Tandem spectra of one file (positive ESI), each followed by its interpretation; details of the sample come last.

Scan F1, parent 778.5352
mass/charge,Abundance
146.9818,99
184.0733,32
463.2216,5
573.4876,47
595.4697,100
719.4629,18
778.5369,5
Ion formula probably C42H78NNaO8P+. Confidence 0.51. RT = 17.9 min.
Peak assignments: 778.5369 = precursor | 719.4629 = C39H69NaO8P+ (loss of C3H9N) | 573.4876 = C37H65O4+ | 463.2216 = C23H37NaO6P+ | 146.9818 = C2H5NaO4P+

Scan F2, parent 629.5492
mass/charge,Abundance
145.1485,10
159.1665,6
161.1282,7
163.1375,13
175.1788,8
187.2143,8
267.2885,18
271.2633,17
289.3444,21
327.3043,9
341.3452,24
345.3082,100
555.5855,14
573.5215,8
Ion formula probably C41H73O4+. Some main peaks are unassigned, so the spectrum may be mixed. RT = 18.1 min

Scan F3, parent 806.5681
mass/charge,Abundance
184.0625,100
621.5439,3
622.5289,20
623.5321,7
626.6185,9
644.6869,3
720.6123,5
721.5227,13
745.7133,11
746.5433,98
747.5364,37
Ion formula probably C46H81NO8P+. A better scan would help confirm this. RT = 18.2 min

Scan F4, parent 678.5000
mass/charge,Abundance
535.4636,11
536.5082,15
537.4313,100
Reads as inorganic or metal-containing ion. A better scan would help confirm this. Confidence 0.78. RT = 18.2 min

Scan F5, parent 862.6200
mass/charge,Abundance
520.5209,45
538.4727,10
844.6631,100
Ion formula C46H88NO13+; adduct and structure open. A better scan would help confirm this. Some main peaks are unassigned, so the spectrum may be mixed. RT = 18.4 min

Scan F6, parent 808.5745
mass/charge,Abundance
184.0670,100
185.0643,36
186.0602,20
Ion formula probably C46H81NO8P+. The selected precursor is its M+2 isotope peak. RT = 18.4 min

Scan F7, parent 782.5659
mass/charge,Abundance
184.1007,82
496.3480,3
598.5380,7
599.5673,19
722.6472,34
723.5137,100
Ion formula probably C42H82NNaO8P+. RT = 19.1 min

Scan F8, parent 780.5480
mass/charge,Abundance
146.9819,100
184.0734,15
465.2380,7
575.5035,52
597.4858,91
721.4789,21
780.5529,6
Likely formula C42H80NO8P ([M+Na]+, ion C42H80NNaO8P+). Confidence 0.83. RT = 19.2 min.
Peak assignments: 780.5529 = precursor | 721.4789 = C39H71NaO8P+ (loss of C3H9N) | 575.5035 = C37H67O4+ | 465.2380 = C23H39NaO6P+ | 146.9819 = C2H5NaO4P+

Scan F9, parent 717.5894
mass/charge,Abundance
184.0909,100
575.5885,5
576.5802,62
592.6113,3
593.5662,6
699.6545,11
Ion formula probably C40H82N2O6P+. A better scan would help confirm this. Some main peaks are unassigned, so the spectrum may be mixed. RT = 19.5 min

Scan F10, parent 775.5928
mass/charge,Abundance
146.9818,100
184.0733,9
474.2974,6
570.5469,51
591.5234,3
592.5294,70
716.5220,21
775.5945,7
Ion formula probably C42H84N2O8P+. A better scan would help confirm this. Confidence 0.78. RT = 19.6 min.
Peak assignments: 775.5945 = precursor | 716.5220 = C39H75NO8P+ (loss of C3H9N) | 592.5294 = C37H70NO4+ | 570.5469 = C35H72NO4+ | 474.2974 = C24H45NO6P+ | 184.0733 = C5H15NO4P+

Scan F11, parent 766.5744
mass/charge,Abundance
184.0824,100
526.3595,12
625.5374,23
Ion formula probably C44H81NO7P+. A better scan would help confirm this. RT = 19.7 min

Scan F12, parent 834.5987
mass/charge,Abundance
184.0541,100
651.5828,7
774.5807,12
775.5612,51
Ion formula probably C48H85NO8P+. A better scan would help confirm this. Some main peaks are unassigned, so the spectrum may be mixed. RT = 19.9 min

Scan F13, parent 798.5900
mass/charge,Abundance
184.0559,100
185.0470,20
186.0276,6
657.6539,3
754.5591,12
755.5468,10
Ion formula probably C45H83NO8P+. The selected precursor is its M+2 isotope peak. RT = 19.9 min

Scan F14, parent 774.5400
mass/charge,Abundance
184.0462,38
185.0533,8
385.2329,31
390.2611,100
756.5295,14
Ion formula probably C45H77NO7P+. A better scan would help confirm this. RT = 20.0 min

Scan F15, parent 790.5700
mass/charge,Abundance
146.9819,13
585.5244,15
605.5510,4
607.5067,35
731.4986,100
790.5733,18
Likely formula C44H82NO7P ([M+Na]+, ion C44H82NNaO7P+). Confidence 0.77. RT = 20.1 min.
Peak assignments: 790.5733 = precursor | 731.4986 = C41H73NaO7P+ (loss of C3H9N) | 605.5510 = C39H73O4+ | 585.5244 = C39H69O3+ | 146.9819 = C2H5NaO4P+

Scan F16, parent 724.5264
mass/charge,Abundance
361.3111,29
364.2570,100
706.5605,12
Ion formula C41H75NO7P+; adduct and structure open. A better scan would help confirm this. Some main peaks are unassigned, so the spectrum may be mixed. RT = 20.2 min

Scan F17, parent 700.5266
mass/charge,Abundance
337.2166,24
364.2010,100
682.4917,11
Tentatively the lipid PE 34:1 (C39H76NO8P, [M+H-H2O]+). Confidence 0.68. RT = 20.6 min.
Peak assignments: 682.4917 = C39H71O7P+• | 337.2166 = C23H29O2+

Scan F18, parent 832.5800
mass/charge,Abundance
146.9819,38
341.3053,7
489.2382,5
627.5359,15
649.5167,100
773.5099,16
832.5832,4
Tentatively the lipid PC 38:4 (C46H84NO8P, [M+Na]+). Confidence 0.50. RT = 20.8 min.
Peak assignments: 832.5832 = precursor | 773.5099 = C43H75NaO8P+ (loss of C3H9N) | 627.5359 = C41H71O4+ | 489.2382 = C25H39NaO6P+ | 341.3053 = C21H41O3+ | 146.9819 = C2H5NaO4P+

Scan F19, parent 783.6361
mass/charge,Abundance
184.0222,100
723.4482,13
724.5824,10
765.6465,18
Ion formula probably C45H88N2O6P+. A better scan would help confirm this. RT = 20.9 min

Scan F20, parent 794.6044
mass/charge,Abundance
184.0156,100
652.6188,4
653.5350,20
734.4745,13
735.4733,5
Tentatively the lipid PC 38:3 (C46H86NO8P, [M+H-H2O]+). A better scan would help confirm this. Confidence 0.67. RT = 20.9 min.
Peak assignments: 184.0156 = C7H7NO3P+

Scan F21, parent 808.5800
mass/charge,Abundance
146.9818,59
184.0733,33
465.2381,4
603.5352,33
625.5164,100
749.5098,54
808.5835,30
Ion formula probably C44H84NNaO8P+. Likely class: Glycerophospholipids. Confidence 0.64. RT = 21.2 min.
Peak assignments: 808.5835 = precursor | 749.5098 = C41H75NaO8P+ (loss of C3H9N) | 603.5352 = C39H71O4+ | 465.2381 = C23H39NaO6P+ | 146.9818 = C2H5NaO4P+

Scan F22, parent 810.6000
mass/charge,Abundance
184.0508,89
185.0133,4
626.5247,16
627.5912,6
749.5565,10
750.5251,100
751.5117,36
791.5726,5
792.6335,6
Ion formula probably C46H85NO8P+. RT = 21.2 min

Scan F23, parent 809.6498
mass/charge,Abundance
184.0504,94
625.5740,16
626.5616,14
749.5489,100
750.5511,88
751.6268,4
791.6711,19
Ion formula probably C47H90N2O6P+. A better scan would help confirm this. Some main peaks are unassigned, so the spectrum may be mixed. RT = 21.3 min

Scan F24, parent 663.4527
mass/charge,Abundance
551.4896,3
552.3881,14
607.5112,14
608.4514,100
Ion formula C42H64O4P+; adduct and structure open. A better scan would help confirm this. Some main peaks are unassigned, so the spectrum may be mixed. RT = 21.4 min

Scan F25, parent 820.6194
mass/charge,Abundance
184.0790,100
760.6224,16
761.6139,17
Ion formula probably C48H87NO7P+. A better scan would help confirm this. Some main peaks are unassigned, so the spectrum may be mixed. RT = 21.4 min

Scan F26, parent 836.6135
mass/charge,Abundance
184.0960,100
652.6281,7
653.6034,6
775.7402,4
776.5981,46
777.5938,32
Likely formula C48H86NO8P ([M+H]+, ion C48H87NO8P+). A better scan would help confirm this. Confidence 0.77. RT = 21.4 min.
Peak assignments: 776.5981 = C46H83NO6P+ (loss of C2H4O2) | 184.0960 = C9H14NO3+

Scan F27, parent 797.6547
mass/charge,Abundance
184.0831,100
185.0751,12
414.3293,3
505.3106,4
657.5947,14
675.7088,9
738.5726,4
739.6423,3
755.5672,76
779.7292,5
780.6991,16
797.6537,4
Ion formula probably C46H90N2O6P+. A better scan would help confirm this. RT = 21.6 min

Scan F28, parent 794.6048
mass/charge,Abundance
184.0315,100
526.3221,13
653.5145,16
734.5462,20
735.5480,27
Likely formula C46H84NO7P ([M+H]+, ion C46H85NO7P+). A better scan would help confirm this. Confidence 0.76. RT = 21.7 min.
Peak assignments: 734.5462 = C43H77NO6P+ (loss of C3H8O) | 653.5145 = C38H72NO5P+•

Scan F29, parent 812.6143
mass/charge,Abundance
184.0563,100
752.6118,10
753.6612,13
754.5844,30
Ion formula C46H87NO8P+; adduct and structure open. A better scan would help confirm this. RT = 22.0 min

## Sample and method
Species: Homo sapiens
MS platform: LTQ Velos ETD
Clinical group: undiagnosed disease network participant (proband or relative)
Material: blood plasma
Method: LC-MS/MS lipidomics positive mode
Dataset: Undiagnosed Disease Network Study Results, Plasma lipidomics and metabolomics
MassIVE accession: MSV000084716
